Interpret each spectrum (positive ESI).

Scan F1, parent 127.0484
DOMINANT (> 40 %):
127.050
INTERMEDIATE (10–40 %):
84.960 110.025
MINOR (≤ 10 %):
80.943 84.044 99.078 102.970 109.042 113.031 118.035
Likely inorganic or metal-containing ion. A better scan would help confirm this. RT 0.5 min.

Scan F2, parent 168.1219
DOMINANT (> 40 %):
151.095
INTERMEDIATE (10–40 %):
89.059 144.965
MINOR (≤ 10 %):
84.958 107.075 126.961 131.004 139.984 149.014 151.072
Best ion formula, uncertain: C6H18NO4+. A better scan would help confirm this. RT 0.7 min.

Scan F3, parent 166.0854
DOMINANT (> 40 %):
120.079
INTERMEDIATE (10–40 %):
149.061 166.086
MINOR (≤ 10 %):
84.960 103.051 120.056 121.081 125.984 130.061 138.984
Best ion formula, uncertain: C9H12NO2+. A better scan would help confirm this. RT 0.8 min.

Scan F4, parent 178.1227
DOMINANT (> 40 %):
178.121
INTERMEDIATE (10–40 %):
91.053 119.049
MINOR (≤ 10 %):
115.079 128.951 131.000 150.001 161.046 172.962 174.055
Ion formula C11H16NO+; adduct and structure open. RT 1.8 min.

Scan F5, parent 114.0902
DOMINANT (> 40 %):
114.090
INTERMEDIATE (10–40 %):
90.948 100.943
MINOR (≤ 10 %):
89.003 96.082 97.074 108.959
Likely inorganic or metal-containing ion. A better scan would help confirm this. RT 1.9 min.

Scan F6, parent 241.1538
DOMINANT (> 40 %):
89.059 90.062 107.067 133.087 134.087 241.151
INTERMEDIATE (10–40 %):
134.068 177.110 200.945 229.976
Best ion formula, uncertain: C12H21N2O3+. A better scan would help confirm this. RT 2.2 min.

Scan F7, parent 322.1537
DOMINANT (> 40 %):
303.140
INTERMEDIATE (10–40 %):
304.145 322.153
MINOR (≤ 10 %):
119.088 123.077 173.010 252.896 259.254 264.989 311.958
Best ion formula, uncertain: C19H20N3O2+. A better scan would help confirm this. RT 2.2 min.

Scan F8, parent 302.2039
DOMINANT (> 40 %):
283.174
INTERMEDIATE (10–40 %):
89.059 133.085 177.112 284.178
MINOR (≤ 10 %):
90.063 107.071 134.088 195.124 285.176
Likely magnesium adduct ion: MgC16H31O2Na+. RT 2.3 min.

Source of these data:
Source: Homo sapiens
Acquired on: maXis impact HD
Material: stool (fecal swab)
Extract: 90% ethanol-water
Method: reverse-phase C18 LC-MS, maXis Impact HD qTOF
Title: American Gut Phase 1 - Metabolomics
Tags: human, stool, fecal, metabolome
Accession: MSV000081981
